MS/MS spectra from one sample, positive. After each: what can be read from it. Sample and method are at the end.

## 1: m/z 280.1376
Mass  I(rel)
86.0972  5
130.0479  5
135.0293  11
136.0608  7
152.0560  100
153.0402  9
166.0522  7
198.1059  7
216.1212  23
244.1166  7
Composition C11H22NO7+; not identified further. This scan alone may not settle the call. tR 21 s.

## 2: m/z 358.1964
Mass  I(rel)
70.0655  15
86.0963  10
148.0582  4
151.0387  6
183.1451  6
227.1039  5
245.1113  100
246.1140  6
Tentatively Ile-Pro-Glu, CCC(C)C(N)C(=O)N1CCCC1C(=O)NC(CCC(=O)O)C(=O)O or a related isomer (C16H27N3O6, [M+H]+). tR 60 s.
Ranked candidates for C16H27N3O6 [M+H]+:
- Ile-Pro-Glu, CCC(C)C(N)C(=O)N1CCCC1C(=O)NC(CCC(=O)O)C(=O)O, p=13%
- Leu-Pro-Glu, CC(C)CC(N)C(=O)N1CCCC1C(=O)NC(CCC(=O)O)C(=O)O, p=10%
- other, p=77%
Peak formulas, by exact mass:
- 245.1113: C10H17N2O5+
- 151.0387: C8H7O3+
- 86.0963: C5H12N+
- 70.0655: C4H8N+

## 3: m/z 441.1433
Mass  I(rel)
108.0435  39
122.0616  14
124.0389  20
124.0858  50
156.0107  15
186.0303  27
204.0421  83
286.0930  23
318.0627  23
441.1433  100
Likely Cc1cc(C)nc(NS(=O)(=O)c2ccc(NC3OC(CO)C(O)C(O)C3O)cc2)n1 (C18H24N4O7S, [M+H]+). Class: Benzene and substituted derivatives. tR 63 s.
Ranked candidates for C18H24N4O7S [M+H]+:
- Cc1cc(C)nc(NS(=O)(=O)c2ccc(NC3OC(CO)C(O)C(O)C3O)cc2)n1, p=74%
- other, p=26%
Peak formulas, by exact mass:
- 441.1433: C18H25N4O7S+ precursor
- 318.0627: C12H16NO7S+ from *S(=O)(=O)c1ccc(NC2OC(CO)C(O)C(O)C2O)cc1
- 286.0930: C9H20NO7S+
- 156.0107: C6H6NO2S+
- 124.0858: C6H10N3+ from *Nc1nc(C)cc(C)n1
- 124.0389: C6H6NO2+
- 108.0435: C6H6NO+

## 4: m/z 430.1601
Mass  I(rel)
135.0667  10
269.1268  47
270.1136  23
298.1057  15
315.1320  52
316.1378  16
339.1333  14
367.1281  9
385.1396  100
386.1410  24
C21H24N3O7+; most likely C21H23N3O7 as [M+H]+. No structure assigned. tR 89 s.
Ranked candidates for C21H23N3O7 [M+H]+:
- NC1Cc2ccc(O)c(c2)Oc2ccc(cc2)CC(C(=O)O)NC(=O)C(CO)NC1=O, p=48%
- NC1Cc2cc(ccc2O)-c2ccc(O)c(c2)CC(C(=O)O)NC(=O)C(CO)NC1=O, p=9%
- other, p=43%
Peak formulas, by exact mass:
- 385.1396: C20H21N2O6+ loss of CH3NO
- 367.1281: C20H19N2O5+ loss of CH5NO2
- 339.1333: C19H19N2O4+ loss of C2H5NO3
- 315.1320: C17H19N2O4+
- 298.1057: C17H16NO4+
- 270.1136: C19H14N2+•
- 269.1268: C16H17N2O2+
- 135.0667: C8H9NO+•

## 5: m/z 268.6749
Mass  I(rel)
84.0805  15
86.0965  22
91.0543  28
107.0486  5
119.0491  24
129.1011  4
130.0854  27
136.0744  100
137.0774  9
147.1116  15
Unassigned. tR 173 s.

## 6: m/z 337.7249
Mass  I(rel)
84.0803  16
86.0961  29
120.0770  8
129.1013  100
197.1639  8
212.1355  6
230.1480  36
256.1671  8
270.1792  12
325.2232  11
By mass alone: 86.0961 C5H12N+, 84.0803 C5H10N+. Often a marker: 86.0961 (leucine or isoleucine immonium), 84.0803 (lysine or pipecolate immonium); isomers are possible. tR 179 s.

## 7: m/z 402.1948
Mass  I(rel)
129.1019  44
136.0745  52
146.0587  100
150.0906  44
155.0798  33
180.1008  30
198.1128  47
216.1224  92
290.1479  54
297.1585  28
No annotation. tR 191 s.

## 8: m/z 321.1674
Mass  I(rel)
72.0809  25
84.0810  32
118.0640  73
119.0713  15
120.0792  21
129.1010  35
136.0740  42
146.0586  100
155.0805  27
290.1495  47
By mass alone: 118.0640 C8H8N+, 84.0810 C5H10N+, 72.0809 C4H10N+. Often a marker: 84.0810 (lysine or pipecolate immonium); isomers are possible. tR 197 s.

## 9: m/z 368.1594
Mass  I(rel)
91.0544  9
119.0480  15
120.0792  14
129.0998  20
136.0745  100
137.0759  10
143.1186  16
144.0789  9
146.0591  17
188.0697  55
Likely YW dipeptide, NC(Cc1ccc(O)cc1)C(=O)NC(Cc1c[nH]c2ccccc12)C(=O)O or a close isomer (C20H21N3O4, [M+H]+). tR 199 s.
Ranked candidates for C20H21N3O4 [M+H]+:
- YW dipeptide, NC(Cc1ccc(O)cc1)C(=O)NC(Cc1c[nH]c2ccccc12)C(=O)O, p=71%
- other, p=29%
Peak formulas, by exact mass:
- 188.0697: C11H10NO2+
- 146.0591: C9H8NO+
- 144.0789: C10H10N+
- 136.0745: C8H10NO+
- 120.0792: C8H10N+
- 119.0480: C8H7O+
- 91.0544: C7H7+

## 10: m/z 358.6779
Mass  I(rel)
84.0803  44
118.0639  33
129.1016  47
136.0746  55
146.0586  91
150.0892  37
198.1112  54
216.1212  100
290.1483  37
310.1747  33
By mass alone: 118.0639 C8H8N+, 84.0803 C5H10N+. Often a marker: 84.0803 (lysine or pipecolate immonium); isomers are possible. tR 202 s.

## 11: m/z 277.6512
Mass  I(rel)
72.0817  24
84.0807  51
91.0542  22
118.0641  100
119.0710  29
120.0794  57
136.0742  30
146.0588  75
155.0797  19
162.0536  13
Not annotated. tR 207 s.

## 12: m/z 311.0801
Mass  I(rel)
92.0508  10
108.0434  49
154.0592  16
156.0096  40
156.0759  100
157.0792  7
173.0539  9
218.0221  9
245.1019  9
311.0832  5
Likely Sulfadimethoxine, COc1cc(NS(=O)(=O)c2ccc(N)cc2)nc(OC)n1 (C12H14N4O4S, [M+H]+). tR 263 s.
Ranked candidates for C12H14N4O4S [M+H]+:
- Sulfadimethoxine, COc1cc(NS(=O)(=O)c2ccc(N)cc2)nc(OC)n1, p=78%
- sulphamoprine, COc1cc(OC)nc(NS(=O)(=O)c2ccc(N)cc2)n1, p=9%
- Sulfadoxine, COc1ncnc(NS(=O)(=O)c2ccc(N)cc2)c1OC, p=5%
- other, p=8%
Peak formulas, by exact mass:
- 245.1019: C12H13N4O2+ loss of H2O2S
- 218.0221: C6H8N3O4S+ from *S(=O)(=O)Nc1cc(OC)nc(OC)n1
- 173.0539: C6H9N2O4+
- 156.0759: C6H10N3O2+ from *Nc1cc(OC)nc(OC)n1
- 156.0096: C6H6NO2S+ from *S(=O)(=O)c1ccc(N)cc1
- 154.0592: C6H8N3O2+ from *Nc1cc(OC)nc(OC)n1
- 108.0434: C6H6NO+

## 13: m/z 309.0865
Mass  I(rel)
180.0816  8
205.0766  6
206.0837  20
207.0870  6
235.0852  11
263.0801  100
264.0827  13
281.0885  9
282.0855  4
Likely Flazin, O=C(O)c1cc2c([nH]c3ccccc32)c(-c2ccc(CO)o2)n1 (C17H12N2O4, [M+H]+). Class: Harmala alkaloids. tR 274 s.
Ranked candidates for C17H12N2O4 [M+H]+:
- Flazin, O=C(O)c1cc2c([nH]c3ccccc32)c(-c2ccc(CO)o2)n1, p=81%
- other, p=19%
Peak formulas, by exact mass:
- 281.0885: C16H13N2O3+ loss of CO
- 263.0801: C16H11N2O2+ loss of CH2O2
- 235.0852: C15H11N2O+ loss of C2H2O3
- 206.0837: C14H10N2+•

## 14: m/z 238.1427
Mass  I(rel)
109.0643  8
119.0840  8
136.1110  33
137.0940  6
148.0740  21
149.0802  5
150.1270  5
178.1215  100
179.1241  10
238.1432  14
C13H20NO3+; most likely C13H19NO3 as [M+H]+. No structure assigned. tR 329 s.
Peak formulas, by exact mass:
- 238.1432: C13H20NO3+ precursor
- 178.1215: C11H16NO+ loss of C2H4O2
- 150.1270: C10H16N+ loss of C3H4O3
- 148.0740: C9H10NO+ loss of C4H10O2
- 137.0940: C9H13O+
- 136.1110: C9H14N+
- 119.0840: C9H11+
- 109.0643: C7H9O+

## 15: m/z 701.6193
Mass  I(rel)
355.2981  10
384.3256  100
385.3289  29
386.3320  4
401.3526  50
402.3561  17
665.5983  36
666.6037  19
Ion formula probably C44H81N2O4+. tR 574 s.
Ranked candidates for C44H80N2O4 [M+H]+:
- CCCCCCC(O)CCCCCCCCCCC(=O)NCc1cccc(CNC(=O)CCCCCCCCCCC(O)CCCCCC)c1, p=28%
- CCCCCCC(O)CCCCCCCCCCC(=O)NCc1ccc(CNC(=O)CCCCCCCCCCC(O)CCCCCC)cc1, p=17%
- CCCCCCCC(O)CCCCCCCCCC(=O)NCc1cccc(CNC(=O)CCCCCCCCCC(O)CCCCCCC)c1, p=3%
- other, p=52%
Peak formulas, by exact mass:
- 666.6037: C44H78N2O2+•
- 665.5983: C44H77N2O2+ loss of 2 H2O
- 401.3526: C26H45N2O+
- 384.3256: C26H42NO+
- 355.2981: C25H39O+

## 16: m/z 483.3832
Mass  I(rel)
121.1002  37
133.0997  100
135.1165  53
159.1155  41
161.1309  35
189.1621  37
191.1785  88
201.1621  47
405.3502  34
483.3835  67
C32H51O3+; most likely C32H50O3 as [M+H]+. No structure assigned. This scan alone may not settle the call. tR 585 s.
Peak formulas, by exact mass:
- 483.3835: C32H51O3+ precursor
- 405.3502: C30H45+ loss of C2H6O3
- 201.1621: C15H21+
- 191.1785: C14H23+
- 189.1621: C14H21+
- 161.1309: C12H17+
- 159.1155: C12H15+
- 135.1165: C10H15+
- 133.0997: C10H13+
- 121.1002: C9H13+

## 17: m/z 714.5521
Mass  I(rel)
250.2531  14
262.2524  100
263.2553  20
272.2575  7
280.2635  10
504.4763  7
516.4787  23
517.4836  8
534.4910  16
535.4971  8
Tentatively the lipid HexCer 34:2;O3 (C40H75NO9, [M+H]+). tR 595 s.
Peak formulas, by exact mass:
- 504.4763: C33H62NO2+
- 280.2635: C18H34NO+
- 272.2575: C16H34NO2+
- 262.2524: C18H32N+
- 250.2531: C17H32N+

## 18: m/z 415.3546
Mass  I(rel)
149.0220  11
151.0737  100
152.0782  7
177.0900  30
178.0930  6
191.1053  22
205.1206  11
Ion formula probably C28H47O2+. tR 612 s.
Ranked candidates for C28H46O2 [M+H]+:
- CC(C)=CCCC(C)CCCC(C)CCCC1(C)CCc2cc(O)c(C)c(C)c2O1, p=28%
- CC(C)=CCCC(C)CCCC(C)CCCC1(C)CCc2c(C)c(O)cc(C)c2O1, p=13%
- other, p=59%
Peak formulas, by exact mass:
- 205.1206: C13H17O2+
- 191.1053: C12H15O2+
- 177.0900: C11H13O2+
- 151.0737: C9H11O2+

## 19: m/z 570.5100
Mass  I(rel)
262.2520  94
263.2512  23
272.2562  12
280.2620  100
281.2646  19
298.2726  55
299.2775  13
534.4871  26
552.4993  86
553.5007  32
C34H68NO5+; most likely C34H67NO5 as [M+H]+. No structure assigned. tR 616 s.
Peak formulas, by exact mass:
- 552.4993: C34H66NO4+ loss of H2O
- 534.4871: C34H64NO3+ loss of 2 H2O
- 298.2726: C18H36NO2+
- 280.2620: C18H34NO+
- 272.2562: C16H34NO2+
- 262.2520: C18H32N+

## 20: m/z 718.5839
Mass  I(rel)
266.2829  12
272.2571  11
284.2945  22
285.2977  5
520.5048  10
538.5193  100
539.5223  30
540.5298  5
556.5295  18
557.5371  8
Probably HexCer 34:0;O3, C40H79NO9, as [M+H]+. tR 629 s.
Peak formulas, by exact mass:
- 556.5295: C34H70NO4+
- 540.5298: C34H70NO3+
- 538.5193: C34H68NO3+
- 520.5048: C34H66NO2+
- 284.2945: C18H38NO+
- 272.2571: C16H34NO2+
- 266.2829: C18H36N+

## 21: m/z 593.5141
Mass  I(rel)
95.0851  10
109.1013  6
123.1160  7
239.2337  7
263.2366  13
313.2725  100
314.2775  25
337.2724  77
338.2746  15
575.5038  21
Ion formula probably C37H69O5+. tR 636 s.
Peak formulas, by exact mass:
- 575.5038: C37H67O4+ loss of H2O
- 337.2724: C21H37O3+
- 313.2725: C19H37O3+
- 263.2366: C18H31O+
- 239.2337: C16H31O+
- 123.1160: C9H15+
- 109.1013: C8H13+
- 95.0851: C7H11+

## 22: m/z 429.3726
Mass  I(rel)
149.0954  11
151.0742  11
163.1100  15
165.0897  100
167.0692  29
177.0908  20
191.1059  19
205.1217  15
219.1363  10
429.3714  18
Ion formula probably C29H49O2+. tR 637 s.
Ranked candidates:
- Cc1c(C)c2c(c(C)c1O)C=CC(C)(CCCC(C)CCCC(C)CCCC(C)C)O2 as [M+H]+, p=30%
- Tocopherylquinone, CC1=C(C)C(=O)C(CCC(C)(O)CCCC(C)CCCC(C)CCCC(C)C)=C(C)C1=O as [M+H-H2O]+, p=7%
- other, p=63%
Peak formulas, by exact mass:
- 429.3714: C29H49O2+ precursor
- 219.1363: C14H19O2+
- 205.1217: C13H17O2+
- 191.1059: C12H15O2+
- 177.0908: C11H13O2+
- 165.0897: C10H13O2+
- 163.1100: C11H15O+
- 151.0742: C9H11O2+
- 149.0954: C10H13O+

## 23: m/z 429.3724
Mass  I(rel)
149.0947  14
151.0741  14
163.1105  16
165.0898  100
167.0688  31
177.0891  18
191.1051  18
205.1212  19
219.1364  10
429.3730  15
Ion formula probably C29H49O2+. tR 639 s.
Ranked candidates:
- Cc1c(C)c2c(c(C)c1O)C=CC(C)(CCCC(C)CCCC(C)CCCC(C)C)O2 as [M+H]+, p=30%
- Tocopherylquinone, CC1=C(C)C(=O)C(CCC(C)(O)CCCC(C)CCCC(C)CCCC(C)C)=C(C)C1=O as [M+H-H2O]+, p=7%
- other, p=63%
Peak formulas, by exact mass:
- 429.3730: C29H49O2+ precursor
- 219.1364: C14H19O2+
- 205.1212: C13H17O2+
- 191.1051: C12H15O2+
- 177.0891: C11H13O2+
- 165.0898: C10H13O2+
- 163.1105: C11H15O+
- 151.0741: C9H11O2+
- 149.0947: C10H13O+

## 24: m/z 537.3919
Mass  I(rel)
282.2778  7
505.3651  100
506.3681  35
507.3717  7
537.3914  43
Ion formula probably C33H54NaO4+. tR 648 s.
Peak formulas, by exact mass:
- 537.3914: C33H54NaO4+ precursor
- 505.3651: C32H50NaO3+ loss of CH4O

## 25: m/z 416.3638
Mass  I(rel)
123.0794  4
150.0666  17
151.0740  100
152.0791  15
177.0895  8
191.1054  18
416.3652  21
Ranked ion formulas (unconfirmed): C26H46N3O+ (score 0.35, explains 68%). tR 649 s.

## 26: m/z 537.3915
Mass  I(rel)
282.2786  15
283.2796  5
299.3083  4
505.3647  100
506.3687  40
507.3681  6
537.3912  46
Ion formula probably C33H54NaO4+. tR 649 s.
Peak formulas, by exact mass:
- 537.3912: C33H54NaO4+ precursor
- 505.3647: C32H50NaO3+ loss of CH4O

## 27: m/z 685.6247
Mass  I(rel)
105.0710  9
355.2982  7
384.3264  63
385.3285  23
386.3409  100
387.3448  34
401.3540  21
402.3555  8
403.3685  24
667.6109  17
Ion formula probably C44H81N2O3+. tR 666 s.
Ranked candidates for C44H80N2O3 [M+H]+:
- CCCCCCCCCCCCCCCCCC(=O)NCc1cccc(CNC(=O)CCCCCCCCCCC(O)CCCCCC)c1, p=26%
- other, p=74%
Peak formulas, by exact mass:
- 667.6109: C44H79N2O2+ loss of H2O
- 403.3685: C26H47N2O+
- 386.3409: C26H44NO+
- 384.3264: C26H42NO+
- 355.2982: C25H39O+

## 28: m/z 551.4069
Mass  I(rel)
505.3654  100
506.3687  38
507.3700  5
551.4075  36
Ion formula probably C31H58NaO6+. The selected precursor is its M+2 isotope peak. tR 669 s.

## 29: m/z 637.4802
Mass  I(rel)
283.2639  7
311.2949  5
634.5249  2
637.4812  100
Ion formula probably C39H66NaO5+. This scan alone may not settle the call. tR 670 s.

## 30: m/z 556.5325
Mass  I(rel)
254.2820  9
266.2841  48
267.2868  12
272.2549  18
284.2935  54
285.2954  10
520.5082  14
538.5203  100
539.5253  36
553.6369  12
Composition C34H70NO4+; not identified further. tR 675 s.
Peak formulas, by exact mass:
- 520.5082: C34H66NO2+ loss of 2 H2O
- 284.2935: C18H38NO+
- 272.2549: C16H34NO2+
- 266.2841: C18H36N+
- 254.2820: C17H36N+

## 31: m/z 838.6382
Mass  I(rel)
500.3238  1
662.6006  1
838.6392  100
Tentatively the lipid HexCer 40:1;O4 (C46H89NO10, [M+Na]+). This ion alone may not settle the call. tR 680 s.
Peak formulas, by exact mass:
- 838.6392: C46H89NNaO10+ precursor
- 662.6006: C40H81NNaO4+

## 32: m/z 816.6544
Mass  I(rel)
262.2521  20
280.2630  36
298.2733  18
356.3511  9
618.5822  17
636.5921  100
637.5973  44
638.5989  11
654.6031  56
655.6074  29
Tentatively the lipid HexCer 40:1;O4 (C46H89NO10, [M+H]+). tR 681 s.
Peak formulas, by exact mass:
- 654.6031: C40H80NO5+
- 636.5921: C40H78NO4+
- 618.5822: C40H76NO3+
- 356.3511: C22H46NO2+
- 298.2733: C18H36NO2+
- 280.2630: C18H34NO+
- 262.2521: C18H32N+

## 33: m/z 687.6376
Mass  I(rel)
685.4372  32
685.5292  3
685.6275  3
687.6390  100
Composition C42H84N2NaO3+; not identified further. This ion alone may not settle the call. tR 681 s.

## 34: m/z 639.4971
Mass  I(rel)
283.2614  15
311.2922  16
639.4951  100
Ion formula probably C41H67O5+. tR 692 s.
Peak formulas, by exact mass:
- 639.4951: C41H67O5+ precursor
- 311.2922: C20H39O2+
- 283.2614: C18H35O2+

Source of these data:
Source given for the study: food metagenome
Mass spectrometer: maXis
Preparation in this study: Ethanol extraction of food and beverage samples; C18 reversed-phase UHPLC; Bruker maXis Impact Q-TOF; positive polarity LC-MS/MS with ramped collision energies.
Sample metadata: extract: ethanol; material: food and beverage; method: C18 RP-UHPLC, Bruker maXis Impact Q-TOF, positive mode LC-MS/MS
Dataset: Global Foodomics dataset 3500
